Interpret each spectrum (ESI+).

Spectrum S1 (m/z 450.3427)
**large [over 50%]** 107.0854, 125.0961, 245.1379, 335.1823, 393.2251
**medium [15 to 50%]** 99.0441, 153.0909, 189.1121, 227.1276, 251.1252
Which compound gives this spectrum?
Low-mass fragments fit 107.0854 C8H11+. It comes off at 2.8 min.

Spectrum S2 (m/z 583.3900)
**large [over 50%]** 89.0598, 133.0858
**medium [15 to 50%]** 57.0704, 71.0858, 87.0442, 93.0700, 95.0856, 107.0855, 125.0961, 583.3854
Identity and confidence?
Low-mass fragments fit 107.0855 C8H11+, 89.0598 C4H9O2+, 87.0442 C4H7O2+, 71.0858 C5H11+, 57.0704 C4H9+. It comes off at 4.1 min.

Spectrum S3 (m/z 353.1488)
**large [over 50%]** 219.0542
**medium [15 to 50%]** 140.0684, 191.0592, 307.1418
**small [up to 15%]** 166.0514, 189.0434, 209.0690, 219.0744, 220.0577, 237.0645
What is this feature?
Tentative formulas, best first: C12H25N4O6S+, score 0.10. It comes off at 0.8 min.

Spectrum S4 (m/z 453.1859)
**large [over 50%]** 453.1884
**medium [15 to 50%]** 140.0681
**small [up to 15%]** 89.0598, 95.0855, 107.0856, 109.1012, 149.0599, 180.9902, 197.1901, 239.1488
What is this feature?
Low-mass fragments fit 109.1012 C8H13+, 107.0856 C8H11+, 95.0855 C7H11+, 89.0598 C4H9O2+. It comes off at 3.8 min.

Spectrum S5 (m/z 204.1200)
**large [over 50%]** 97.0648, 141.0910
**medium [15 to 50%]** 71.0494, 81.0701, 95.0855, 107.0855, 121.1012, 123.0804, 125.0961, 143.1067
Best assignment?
No confident match or formula. It comes off at 2.0 min.

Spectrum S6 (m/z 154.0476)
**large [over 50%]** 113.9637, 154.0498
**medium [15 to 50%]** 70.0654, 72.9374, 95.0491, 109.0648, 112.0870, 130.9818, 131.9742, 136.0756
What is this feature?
Fragment formulas: 95.0491 C6H7O+, 70.0654 C4H8N+. C7H8NO3+; most likely C7H7NO3 as [M+H]+. No structure assigned. It comes off at 0.4 min.

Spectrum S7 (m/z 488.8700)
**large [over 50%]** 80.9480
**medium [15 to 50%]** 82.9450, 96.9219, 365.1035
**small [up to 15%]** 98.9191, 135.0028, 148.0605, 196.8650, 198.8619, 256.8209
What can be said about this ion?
Likely inorganic or metal-containing ion. It comes off at 0.3 min.

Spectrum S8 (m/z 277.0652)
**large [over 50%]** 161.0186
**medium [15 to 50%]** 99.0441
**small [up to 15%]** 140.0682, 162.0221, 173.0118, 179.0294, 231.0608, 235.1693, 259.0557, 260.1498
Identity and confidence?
Tentative formulas, best first: C9H13N2O8+, score 0.52. Top candidate: [M+H]+ of C9H12N2O8. Under C9H13N2O8+: main product ions: 231.0608 C8H11N2O6+, 179.0294 C4H7N2O6+, 161.0186 C4H5N2O5+, 99.0441 C5H7O2+. It comes off at 0.5 min.

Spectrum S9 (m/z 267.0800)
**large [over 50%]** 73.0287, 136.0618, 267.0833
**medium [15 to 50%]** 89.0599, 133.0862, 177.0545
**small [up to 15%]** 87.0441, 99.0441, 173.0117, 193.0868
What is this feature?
Low-mass fragments fit 89.0599 C4H9O2+, 87.0441 C4H7O2+, 73.0287 C3H5O2+. It comes off at 0.5 min.

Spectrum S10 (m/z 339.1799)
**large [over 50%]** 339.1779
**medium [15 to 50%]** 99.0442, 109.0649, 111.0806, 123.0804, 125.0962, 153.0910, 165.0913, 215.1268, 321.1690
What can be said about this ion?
Mass differences fit H2O to 321.1690. Composition C18H27O6+; not identified further. This scan alone may not settle the call. It comes off at 2.5 min.

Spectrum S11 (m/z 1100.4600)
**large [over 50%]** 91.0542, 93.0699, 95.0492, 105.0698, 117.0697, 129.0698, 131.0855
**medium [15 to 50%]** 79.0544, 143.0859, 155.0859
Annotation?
Low-mass fragments fit 131.0855 C10H11+, 117.0697 C9H9+, 105.0698 C8H9+, 93.0699 C7H9+, 91.0542 C7H7+. It comes off at 3.8 min.

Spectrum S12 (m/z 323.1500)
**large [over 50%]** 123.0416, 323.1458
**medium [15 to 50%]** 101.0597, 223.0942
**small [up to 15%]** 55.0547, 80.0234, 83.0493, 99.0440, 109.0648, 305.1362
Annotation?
Low-mass fragments fit 80.0234 C3H2N3+, 55.0547 C4H7+. It comes off at 2.3 min.

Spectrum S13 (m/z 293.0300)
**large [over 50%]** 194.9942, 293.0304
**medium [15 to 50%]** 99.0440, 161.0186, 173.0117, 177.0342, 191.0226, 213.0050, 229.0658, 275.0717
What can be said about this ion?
Unknown. It comes off at 0.5 min.

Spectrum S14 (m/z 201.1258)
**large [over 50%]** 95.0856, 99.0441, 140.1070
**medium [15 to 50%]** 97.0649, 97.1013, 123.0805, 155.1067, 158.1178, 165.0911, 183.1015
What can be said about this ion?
Low-mass fragments fit 97.1013 C7H13+, 95.0856 C7H11+. It comes off at 1.7 min.

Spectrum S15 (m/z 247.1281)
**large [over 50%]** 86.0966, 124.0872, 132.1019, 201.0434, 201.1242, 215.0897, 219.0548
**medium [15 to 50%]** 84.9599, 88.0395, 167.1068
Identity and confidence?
Tentative composition C10H19N2O5+. This scan alone may not settle the call. It comes off at 0.7 min.

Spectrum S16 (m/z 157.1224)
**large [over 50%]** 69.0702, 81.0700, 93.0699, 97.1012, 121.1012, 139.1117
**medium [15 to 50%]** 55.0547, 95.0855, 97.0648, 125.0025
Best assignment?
Mass differences fit H2O to 139.1117, 2 H2O to 121.1012, C2H4O2 to 97.1012. Main product ions: 139.1117 C9H15O+, 121.1012 C9H13+, 97.1012 C7H13+, 93.0699 C7H9+, 81.0700 C6H9+, 69.0702 C5H9+. [M+H]+ of C9H16O2; a weak lead is Delta-nonalactone, CCCCC1CCCC(=O)O1 or something close to it. Class: Lactones. It comes off at 2.4 min.
Candidates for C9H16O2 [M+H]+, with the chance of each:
  Delta-nonalactone, CCCCC1CCCC(=O)O1 (0.21)
  -Nonanolactone, CCCCCC1CCC(=O)O1 (0.14)
  3-Methyl-4-octanolide, CCCCC1OC(=O)CC1C (0.05)
  4-Hydroxynonenal, CCCCCC(O)C=CC=O (0.03)
  none of these (0.57)

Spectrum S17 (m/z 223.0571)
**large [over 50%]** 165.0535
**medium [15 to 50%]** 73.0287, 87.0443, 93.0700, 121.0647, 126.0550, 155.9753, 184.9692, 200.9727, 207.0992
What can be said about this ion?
Composition C9H12NaO5+; not identified further. Another ion of the same compound would help confirm this. It comes off at 0.6 min.

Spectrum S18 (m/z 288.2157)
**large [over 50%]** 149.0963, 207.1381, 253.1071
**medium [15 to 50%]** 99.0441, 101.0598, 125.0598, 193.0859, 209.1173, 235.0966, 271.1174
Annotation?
Main product ions: 207.1381 C13H19O2+, 149.0963 C10H13O+. C15H30NO4+; most likely C15H26O4 as [M+NH4]+. No structure assigned. It comes off at 1.9 min.

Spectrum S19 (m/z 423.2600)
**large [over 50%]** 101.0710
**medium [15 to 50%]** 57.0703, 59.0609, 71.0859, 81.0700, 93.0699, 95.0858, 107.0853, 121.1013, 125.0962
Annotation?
Tentative composition C21H35N4O5+. The call may need more than this one scan. It comes off at 4.1 min.

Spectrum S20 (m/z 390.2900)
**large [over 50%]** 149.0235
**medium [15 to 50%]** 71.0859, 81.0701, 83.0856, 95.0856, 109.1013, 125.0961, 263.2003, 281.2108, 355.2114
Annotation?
Low-mass fragments fit 109.1013 C8H13+, 95.0856 C7H11+, 83.0856 C6H11+, 81.0701 C6H9+, 71.0859 C5H11+. It comes off at 3.5 min.

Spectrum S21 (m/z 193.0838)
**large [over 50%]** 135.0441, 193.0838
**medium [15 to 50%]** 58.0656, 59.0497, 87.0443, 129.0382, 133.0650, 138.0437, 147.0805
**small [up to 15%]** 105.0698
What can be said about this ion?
Tentative composition C9H14NaO3+. The call may need more than this one scan. It comes off at 1.6 min.

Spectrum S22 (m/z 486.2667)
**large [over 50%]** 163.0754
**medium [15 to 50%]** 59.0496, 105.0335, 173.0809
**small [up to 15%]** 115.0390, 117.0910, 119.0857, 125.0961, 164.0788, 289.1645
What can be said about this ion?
Tentative composition C24H40NO9+. This scan alone may not settle the call. It comes off at 3.8 min.

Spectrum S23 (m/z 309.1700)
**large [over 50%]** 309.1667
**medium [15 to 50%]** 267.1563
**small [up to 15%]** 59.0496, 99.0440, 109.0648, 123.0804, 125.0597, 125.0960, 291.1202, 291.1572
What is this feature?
Low-mass fragments fit 59.0496 C3H7O+. It comes off at 2.0 min.

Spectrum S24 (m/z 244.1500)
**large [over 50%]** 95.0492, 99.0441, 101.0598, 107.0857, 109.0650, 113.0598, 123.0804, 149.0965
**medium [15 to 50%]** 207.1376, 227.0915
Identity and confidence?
Unknown. It comes off at 1.6 min.

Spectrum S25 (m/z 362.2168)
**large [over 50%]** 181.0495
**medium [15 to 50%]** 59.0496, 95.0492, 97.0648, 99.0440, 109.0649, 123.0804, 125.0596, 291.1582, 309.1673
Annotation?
Main product ions: 181.0495 C9H9O4+, 97.0648 C6H9O+, 95.0492 C6H7O+, 59.0496 C3H7O+. [M+NH4]+ of C17H28O7; a weak lead is Monic acid A, CC(=CC(=O)O)CC1OCC(CC2OC2C(C)C(C)O)C(O)C1O or something close to it. It comes off at 2.0 min.
Candidates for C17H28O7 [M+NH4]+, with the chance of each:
  Monic acid A, CC(=CC(=O)O)CC1OCC(CC2OC2C(C)C(C)O)C(O)C1O (0.34)
  CC1(C)OC2OC(CCC(=O)CCCO)C3OC(C)(C)OC3C2O1 (0.04)
  none of these (0.62)

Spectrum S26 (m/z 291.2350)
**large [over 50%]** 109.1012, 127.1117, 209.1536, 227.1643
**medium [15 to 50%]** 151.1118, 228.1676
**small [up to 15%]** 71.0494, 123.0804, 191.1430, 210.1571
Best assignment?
Low-mass fragments fit 71.0494 C4H7O+. It comes off at 2.2 min.

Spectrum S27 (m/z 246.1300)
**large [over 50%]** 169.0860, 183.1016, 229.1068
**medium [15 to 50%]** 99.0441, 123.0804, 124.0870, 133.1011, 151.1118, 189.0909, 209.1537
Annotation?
Low-mass fragments fit 133.1011 C10H13+. It comes off at 2.0 min.

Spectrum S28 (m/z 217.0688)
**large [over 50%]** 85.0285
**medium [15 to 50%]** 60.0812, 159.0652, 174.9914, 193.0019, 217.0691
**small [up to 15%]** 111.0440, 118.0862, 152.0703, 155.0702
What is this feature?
Fragment formulas: 159.0652 C7H11O4+, 111.0440 C6H7O2+, 85.0285 C4H5O2+. C7H14NaO6+; most likely C7H14O6 as [M+Na]+. No structure assigned. It comes off at 0.4 min.
Candidates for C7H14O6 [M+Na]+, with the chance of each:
  Methyl beta-galactoside, COC1OC(CO)C(O)C(O)C1O (0.08)
  Quebrachitol, COC1C(O)C(O)C(O)C(O)C1O (0.05)
  3-O-Methyl-Beta-Glucopyranose, COC1C(O)C(O)OC(CO)C1O (0.04)
  Methyl alpha-glucofuranoside, COC1OC(C(O)CO)C(O)C1O (0.03)
  none of these (0.80)

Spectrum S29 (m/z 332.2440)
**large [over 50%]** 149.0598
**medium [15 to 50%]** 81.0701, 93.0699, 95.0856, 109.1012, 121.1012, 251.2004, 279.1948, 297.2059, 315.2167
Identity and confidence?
Mass differences fit NH3 to 315.2167, H2O + NH3 to 297.2059. Assigned ions: 315.2167 C17H31O5+, 149.0598 C9H9O2+, 95.0856 C7H11+. C17H34NO5+; most likely C17H30O5 as [M+NH4]+. No structure assigned. It comes off at 3.5 min.

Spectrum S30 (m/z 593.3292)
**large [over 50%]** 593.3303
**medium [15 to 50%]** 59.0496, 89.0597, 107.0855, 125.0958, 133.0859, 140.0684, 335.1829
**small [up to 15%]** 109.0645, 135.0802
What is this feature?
Low-mass fragments fit 107.0855 C8H11+, 89.0597 C4H9O2+, 59.0496 C3H7O+. Tentative formulas, best first: C30H50NaO10+, score 0.11. It comes off at 2.8 min.

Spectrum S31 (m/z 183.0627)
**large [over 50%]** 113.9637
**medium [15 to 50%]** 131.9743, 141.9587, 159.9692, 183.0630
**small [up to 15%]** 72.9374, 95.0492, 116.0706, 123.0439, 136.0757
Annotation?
Composition C7H12NaO4+; not identified further. Another ion of the same compound would help confirm this. Some main peaks are unassigned, so the spectrum may be mixed. It comes off at 0.4 min.

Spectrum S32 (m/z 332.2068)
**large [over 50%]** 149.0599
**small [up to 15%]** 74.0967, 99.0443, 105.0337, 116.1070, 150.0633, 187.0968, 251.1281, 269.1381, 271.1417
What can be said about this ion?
A weak lead: CAR 9:1;O2, C16H29NO6, [M+H]+. This scan alone may not settle the call. It comes off at 1.9 min.

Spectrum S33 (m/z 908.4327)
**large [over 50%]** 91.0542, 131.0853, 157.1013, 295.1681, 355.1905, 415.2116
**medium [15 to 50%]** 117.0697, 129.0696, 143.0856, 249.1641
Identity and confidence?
Low-mass fragments fit 157.1013 C12H13+, 143.0856 C11H11+, 131.0853 C10H11+, 117.0697 C9H9+, 91.0542 C7H7+. It comes off at 4.1 min.

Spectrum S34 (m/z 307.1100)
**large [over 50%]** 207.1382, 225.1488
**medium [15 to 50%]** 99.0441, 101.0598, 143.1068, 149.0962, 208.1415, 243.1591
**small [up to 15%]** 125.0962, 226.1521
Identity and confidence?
Not annotated. It comes off at 1.9 min.

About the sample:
Sample origin: Homo sapiens
MS platform: Q Exactive
Extract: ethanol-water (9:1)
Material: oral cavity swab
Method: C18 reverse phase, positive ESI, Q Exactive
Time: day 3
